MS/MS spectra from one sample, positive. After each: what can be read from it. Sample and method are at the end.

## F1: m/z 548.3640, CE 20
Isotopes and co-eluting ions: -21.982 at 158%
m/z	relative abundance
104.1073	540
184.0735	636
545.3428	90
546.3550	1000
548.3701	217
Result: Best ion formula, uncertain: C28H53NO7P+. The selected precursor is its M+2 isotope peak. It comes off at 407 s.

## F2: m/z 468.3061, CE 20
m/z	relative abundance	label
104.1073	479	C5H14NO+
184.0728	674	C5H15NO4P+
468.3096	1000	C22H47NO7P+ (precursor)
Result: The ion is C22H47NO7P+. Class: Glycerophospholipids. It comes off at 450 s.

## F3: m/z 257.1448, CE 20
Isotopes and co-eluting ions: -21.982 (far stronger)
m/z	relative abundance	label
118.0871	717	C5H12NO2+
140.0696	726
144.1031	1000	C7H14NO2+
Result: The ion is C10H22N2NaO4+. Another ion of the same compound would help confirm this. It comes off at 490 s.

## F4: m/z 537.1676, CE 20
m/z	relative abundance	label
137.0465	1000	C5H5N4O+
138.0484	56
269.0876	251
Result: The ion is C20H25N8O10+. It comes off at 455 s.
Possible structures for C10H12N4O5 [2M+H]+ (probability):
- Inosine, O=c1nc[nH]c2c1ncn2C1OC(CO)C(O)C1O: 0.30
- Allopurinol riboside, OCC1OC(n2ncc3c(O)ncnc32)C(O)C1O: 0.05
- not listed: 0.65

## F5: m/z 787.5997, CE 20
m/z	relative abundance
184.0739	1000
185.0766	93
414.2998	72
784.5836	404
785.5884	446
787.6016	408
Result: Best ion formula, uncertain: C44H85NO8P+. Class: Glycerophospholipids. The selected precursor is its M+1 isotope peak. It comes off at 395 s.

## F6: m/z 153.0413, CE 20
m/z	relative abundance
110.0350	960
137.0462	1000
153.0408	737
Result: The ion is C5H5N4O2+. A better scan would help confirm this. It comes off at 433 s.

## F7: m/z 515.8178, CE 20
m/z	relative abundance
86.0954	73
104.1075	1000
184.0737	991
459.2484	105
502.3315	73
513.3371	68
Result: Small ions: 104.1075 C5H14NO+, 86.0954 C5H12N+. Formula: undetermined. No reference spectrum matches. It comes off at 401 s.

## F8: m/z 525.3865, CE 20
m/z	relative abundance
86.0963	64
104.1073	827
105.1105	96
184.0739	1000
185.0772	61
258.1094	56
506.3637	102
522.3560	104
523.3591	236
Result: Small ions: 104.1073 C5H14NO+, 86.0963 C5H12N+. Formula: undetermined. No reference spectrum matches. It comes off at 474 s.

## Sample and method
Sample origin: Homo sapiens
MS platform: Bruker Impact II QqTOF
Preparation in this study: Serum extracted with methanol and methyl tert-butyl ether, polar phase reconstituted in acetonitrile/water; HILIC (SeQuant ZIC-pHILIC) LC-MS/MS on Bruker Impact II QqTOF, data-dependent acquisition, positive mode.
This injection: clinical group: compensated NAFLD-related cirrhosis; method: HILIC; SeQuant ZIC-pHILIC Column; Bruker Impact II QqTOF; material: serum; chromatography: HILIC; SeQuant ZIC-pHILIC Column
Dataset: Cirrhosis-related metabolomics study
